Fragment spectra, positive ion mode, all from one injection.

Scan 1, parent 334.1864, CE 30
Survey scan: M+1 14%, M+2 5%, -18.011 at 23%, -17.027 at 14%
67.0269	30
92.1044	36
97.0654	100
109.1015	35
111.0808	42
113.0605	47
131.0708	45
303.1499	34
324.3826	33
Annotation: Ion C15H28NO7+, likely [M+NH4]+ of C15H24O7; structure open. A better scan would help confirm this. Observed at 260 s.

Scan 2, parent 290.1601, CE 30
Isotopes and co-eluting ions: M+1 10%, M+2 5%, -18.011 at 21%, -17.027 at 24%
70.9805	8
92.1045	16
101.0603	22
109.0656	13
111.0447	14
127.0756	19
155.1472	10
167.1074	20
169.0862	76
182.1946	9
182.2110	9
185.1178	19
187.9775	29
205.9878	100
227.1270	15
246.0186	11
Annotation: Tentative composition C13H24NO6+. The call may need more than this one scan. Observed at 260 s.

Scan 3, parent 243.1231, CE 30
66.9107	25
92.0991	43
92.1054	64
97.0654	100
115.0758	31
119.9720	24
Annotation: Mass differences fit C6H10O4 to 97.0654. Fragments with one fitting formula: 97.0654 C6H9O+. The spectrum may be mixed. Observed at 260 s.

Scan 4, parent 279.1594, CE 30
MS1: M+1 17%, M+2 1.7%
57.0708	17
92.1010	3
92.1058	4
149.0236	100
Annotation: [M+H]+ of C16H22O4; a weak lead is Dibutyl phthalate, CCCCOC(=O)c1ccccc1C(=O)OCCCC or something close to it. Observed at 261 s.
Ranked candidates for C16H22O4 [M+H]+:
Dibutyl phthalate, CCCCOC(=O)c1ccccc1C(=O)OCCCC 55%
Diisobutyl phthalate, CC(C)COC(=O)c1ccccc1C(=O)OCC(C)C 11%
other 34%

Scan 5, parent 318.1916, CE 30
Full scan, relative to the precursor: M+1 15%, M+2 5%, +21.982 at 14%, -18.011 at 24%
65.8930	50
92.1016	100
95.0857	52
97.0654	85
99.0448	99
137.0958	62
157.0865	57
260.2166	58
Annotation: Tentative composition C15H28NO6+. A better scan would help confirm this. Observed at 261 s.

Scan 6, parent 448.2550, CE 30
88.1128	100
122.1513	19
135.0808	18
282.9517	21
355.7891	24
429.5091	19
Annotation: Fragments with one fitting formula: 88.1128 C5H14N+. Candidate ion formulas, none certain: C21H38NO9+ 0.20. The spectrum may be mixed. Observed at 261 s.

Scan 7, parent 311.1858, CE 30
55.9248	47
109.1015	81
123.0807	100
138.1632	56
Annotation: Tentative composition C17H27O5+. A better scan would help confirm this. The spectrum may be mixed. Observed at 262 s.

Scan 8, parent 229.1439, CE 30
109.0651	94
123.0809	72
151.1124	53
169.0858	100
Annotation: Tentative composition C12H21O4+. The spectrum may be mixed. Observed at 262 s.

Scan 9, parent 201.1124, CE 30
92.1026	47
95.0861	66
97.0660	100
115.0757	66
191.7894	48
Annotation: Ion C10H17O4+, likely [M+H]+ of C10H16O4; structure open. The spectrum may be mixed. Observed at 262 s.

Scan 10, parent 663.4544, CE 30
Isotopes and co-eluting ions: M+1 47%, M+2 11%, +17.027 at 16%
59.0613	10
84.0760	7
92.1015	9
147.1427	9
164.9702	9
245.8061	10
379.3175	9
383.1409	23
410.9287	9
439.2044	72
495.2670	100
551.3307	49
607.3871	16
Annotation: [M+H]+ of C42H63O4P, probably Tris(2,4-di-tert-butylphenyl)phosphate, CC(C)(C)c1ccc(OP(=O)(Oc2ccc(C(C)(C)C)cc2C(C)(C)C)Oc2ccc(C(C)(C)C)cc2C(C)(C)C)c(C(C)(C)C)c1. Class: Organic phosphoric acids and derivatives. Observed at 263 s.
Ranked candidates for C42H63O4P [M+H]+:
Tris(2,4-di-tert-butylphenyl)phosphate, CC(C)(C)c1ccc(OP(=O)(Oc2ccc(C(C)(C)C)cc2C(C)(C)C)Oc2ccc(C(C)(C)C)cc2C(C)(C)C)c(C(C)(C)C)c1 76%
tris(3,5-ditert-butylphenyl) phosphate, CC(C)(C)c1cc(OP(=O)(Oc2cc(C(C)(C)C)cc(C(C)(C)C)c2)Oc2cc(C(C)(C)C)cc(C(C)(C)C)c2)cc(C(C)(C)C)c1 4%
other 20%

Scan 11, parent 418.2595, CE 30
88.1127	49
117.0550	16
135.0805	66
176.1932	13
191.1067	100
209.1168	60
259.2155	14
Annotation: The ion is C24H36NO5+. The spectrum may be mixed. Observed at 263 s.

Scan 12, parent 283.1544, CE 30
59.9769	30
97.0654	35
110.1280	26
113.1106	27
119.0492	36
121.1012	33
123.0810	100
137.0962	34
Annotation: Mass differences fit C6H10O4 to 137.0962, C6H10O5 to 121.1012. Tentative composition C15H23O5+. The spectrum may be mixed. Observed at 264 s.
Ranked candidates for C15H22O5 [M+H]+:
COC(=O)C(CCC1(C)C(=O)C=CCC1C)C(=O)OC 27%
other 73%

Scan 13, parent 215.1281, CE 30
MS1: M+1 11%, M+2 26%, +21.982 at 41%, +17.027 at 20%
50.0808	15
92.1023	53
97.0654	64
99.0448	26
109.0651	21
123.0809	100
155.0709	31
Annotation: Tentative composition C11H19O4+. Observed at 264 s.

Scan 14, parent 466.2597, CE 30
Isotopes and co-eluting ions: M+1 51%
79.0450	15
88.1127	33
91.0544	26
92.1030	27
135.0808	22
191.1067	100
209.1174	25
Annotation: The ion is C28H36NO5+. Observed at 264 s.

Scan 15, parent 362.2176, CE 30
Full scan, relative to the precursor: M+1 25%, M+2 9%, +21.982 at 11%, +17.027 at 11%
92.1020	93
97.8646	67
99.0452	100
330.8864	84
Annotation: Tentative composition C17H32NO7+. Much of the strong signal is not assigned to this ion. Observed at 265 s.

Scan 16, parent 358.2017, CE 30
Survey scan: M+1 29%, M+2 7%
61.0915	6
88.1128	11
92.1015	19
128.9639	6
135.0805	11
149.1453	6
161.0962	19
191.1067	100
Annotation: The ion is C21H28NO4+. A better scan would help confirm this. Observed at 265 s.

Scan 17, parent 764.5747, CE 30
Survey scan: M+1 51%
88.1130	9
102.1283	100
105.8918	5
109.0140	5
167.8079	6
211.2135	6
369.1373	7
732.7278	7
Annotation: Fragments with one fitting formula: 102.1283 C6H16N+, 88.1130 C5H14N+. Observed at 265 s.

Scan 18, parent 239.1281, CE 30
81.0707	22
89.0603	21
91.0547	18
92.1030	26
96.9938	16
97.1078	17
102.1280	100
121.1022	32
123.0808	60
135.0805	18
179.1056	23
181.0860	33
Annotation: Tentative composition C13H19O4+. May be an in-source fragment. The spectrum may be mixed. Observed at 265 s.

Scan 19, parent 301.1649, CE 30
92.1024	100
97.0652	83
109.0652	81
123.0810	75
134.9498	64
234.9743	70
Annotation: Tentative composition C15H25O6+. This ion alone may not settle the call. The spectrum may be mixed. Observed at 266 s.

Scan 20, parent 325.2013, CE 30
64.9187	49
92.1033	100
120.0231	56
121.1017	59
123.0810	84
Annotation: Tentative composition C18H29O5+. A better scan would help confirm this. Much of the strong signal is not assigned to this ion. The spectrum may be mixed. Observed at 266 s.

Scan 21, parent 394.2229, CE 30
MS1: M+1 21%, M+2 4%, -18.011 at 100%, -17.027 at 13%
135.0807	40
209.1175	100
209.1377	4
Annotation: [M+NH4]+ of C21H28O6; best candidate, uncertain: Bisphenol A bis(2,3-dihydroxypropyl) ether, CC(C)(c1ccc(OCC(O)CO)cc1)c1ccc(OCC(O)CO)cc1. Class: Benzene and substituted derivatives. Observed at 266 s.
Ranked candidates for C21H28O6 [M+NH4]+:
Bisphenol A bis(2,3-dihydroxypropyl) ether, CC(C)(c1ccc(OCC(O)CO)cc1)c1ccc(OCC(O)CO)cc1 54%
other 46%

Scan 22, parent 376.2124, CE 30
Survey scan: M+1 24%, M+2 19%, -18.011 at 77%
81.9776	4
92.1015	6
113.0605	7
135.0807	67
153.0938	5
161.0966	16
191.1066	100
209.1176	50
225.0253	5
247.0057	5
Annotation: [M+NH4]+ of C21H26O5, probably Bisphenol A (2,3-dihydroxypropyl) glycidyl ether, CC(C)(c1ccc(OCC(O)CO)cc1)c1ccc(OCC2CO2)cc1. Observed at 267 s.
Ranked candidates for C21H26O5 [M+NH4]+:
Bisphenol A (2,3-dihydroxypropyl) glycidyl ether, CC(C)(c1ccc(OCC(O)CO)cc1)c1ccc(OCC2CO2)cc1 88%
other 12%

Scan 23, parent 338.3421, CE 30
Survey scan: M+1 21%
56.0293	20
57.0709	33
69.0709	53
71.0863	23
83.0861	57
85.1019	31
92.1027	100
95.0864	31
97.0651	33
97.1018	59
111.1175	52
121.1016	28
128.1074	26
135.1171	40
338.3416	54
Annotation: The ion is C22H44NO+. Observed at 267 s.

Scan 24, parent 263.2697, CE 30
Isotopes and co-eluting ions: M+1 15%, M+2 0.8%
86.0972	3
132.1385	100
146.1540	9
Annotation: The ion at 132.1385 would be the monomer if this is a proton-bound dimer. Fragments with one fitting formula: 146.1540 C8H20NO+, 132.1385 C7H18NO+. Observed at 268 s.

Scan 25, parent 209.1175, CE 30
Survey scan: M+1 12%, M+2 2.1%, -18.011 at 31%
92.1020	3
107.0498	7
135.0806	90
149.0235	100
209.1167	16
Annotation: The ion is C12H17O3+. May be an in-source fragment. Observed at 268 s.

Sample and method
Organism or sample type: Homo sapiens
Instrument: Thermo Q Exactive Orbitrap
Strain: A375
Extract: methanol
Method: positive ion mode, C18 reversed phase
Material: melanoma cells
This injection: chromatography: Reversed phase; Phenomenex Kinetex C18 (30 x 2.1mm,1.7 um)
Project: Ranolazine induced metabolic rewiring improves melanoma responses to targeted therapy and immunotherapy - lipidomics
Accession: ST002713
